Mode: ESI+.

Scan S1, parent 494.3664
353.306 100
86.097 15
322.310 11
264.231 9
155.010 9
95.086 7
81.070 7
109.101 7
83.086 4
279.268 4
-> Tentative formulas, best first: C29H52NO3S+, score 0.79. Top candidate: [M+H]+ of C29H51NO3S. If C29H52NO3S+: fragment formulas: 353.306 C22H41O3+, 322.310 C21H40NO+, 264.231 C17H30NO+, 109.101 C8H13+, 95.086 C7H11+, 86.097 C5H12N+, 81.070 C6H9+. Retention 5.3 min.

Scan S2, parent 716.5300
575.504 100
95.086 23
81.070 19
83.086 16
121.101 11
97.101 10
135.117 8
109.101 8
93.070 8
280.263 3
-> Tentative formulas, best first: C39H74NO10+, score 0.71. If C39H74NO10+: main product ions: 575.504 C37H67O4+, 135.117 C10H15+, 121.101 C9H13+, 109.101 C8H13+, 97.101 C7H13+, 95.086 C7H11+, 93.070 C7H9+, 83.086 C6H11+, 81.070 C6H9+. Retention 5.5 min.

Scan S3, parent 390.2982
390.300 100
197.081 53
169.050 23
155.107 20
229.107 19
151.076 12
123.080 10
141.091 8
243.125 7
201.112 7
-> Ion formula C22H41NNaO3+; adduct and structure open. This ion alone may not settle the call. Retention 5.5 min.

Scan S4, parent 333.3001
89.060 100
151.096 50 C6H15O4+ (C13H26 lost)
85.101 23 C6H13+
133.086 22
107.070 7 C4H11O3+
229.800 5
241.214 5
163.127 4
177.091 4
-> Tentatively 2-[2-(2-tridecoxyethoxy)ethoxy]ethanol, CCCCCCCCCCCCCOCCOCCOCCO or a related isomer (C19H40O4, [M+H]+). Class: Organooxygen compounds. (p = 0.61). Retention 5.5 min.
Candidates for C19H40O4 [M+H]+, with the chance of each: 2-[2-(2-tridecoxyethoxy)ethoxy]ethanol, CCCCCCCCCCCCCOCCOCCOCCO 61%; 2-[2-[2-(11-methyldodecoxy)ethoxy]ethoxy]ethanol, CC(C)CCCCCCCCCCOCCOCCOCCO 4%; something else 35%

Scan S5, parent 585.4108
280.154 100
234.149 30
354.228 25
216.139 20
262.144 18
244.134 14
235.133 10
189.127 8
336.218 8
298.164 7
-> Tentative formulas, best first: C31H57N2O8+, score 0.47. Retention 5.7 min.

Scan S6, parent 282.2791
282.279 100 precursor
97.101 37 C7H13+ (C11H23NO lost)
247.240 37
83.086 34 C6H11+ (C12H25NO lost)
265.252 25 C18H33O+ (NH3 lost)
111.117 22 C8H15+ (C10H21NO lost)
95.086 20 C7H11+ (C11H25NO lost)
81.070 19 C6H9+
121.101 10 C9H13+ (C9H23NO lost)
109.102 9 C8H13+ (C10H23NO lost)
-> Likely formula C18H35NO ([M+H]+, ion C18H36NO+). Class: Fatty Acyls. (p = 0.76). Retention 5.7 min.

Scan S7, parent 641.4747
280.154 100 C15H22NO4+
298.165 50 C15H24NO5+
234.149 39 C14H20NO2+
262.143 22 C15H20NO3+
216.139 18 C14H18NO+
235.134 13 C14H19O3+
207.138 12 C13H19O2+
244.134 11 C15H18NO2+
253.143 8 C14H21O4+
189.128 7 C13H17O+
-> Ion formula probably C35H65N2O8+. (p = 0.67). Retention 5.8 min.

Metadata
Organisms in the study include: Pseudomonas, Bacillus
Instrument: Q Exactive
Time: 72 hours
Strain: 1606
Study: Pseud Bac timecourse
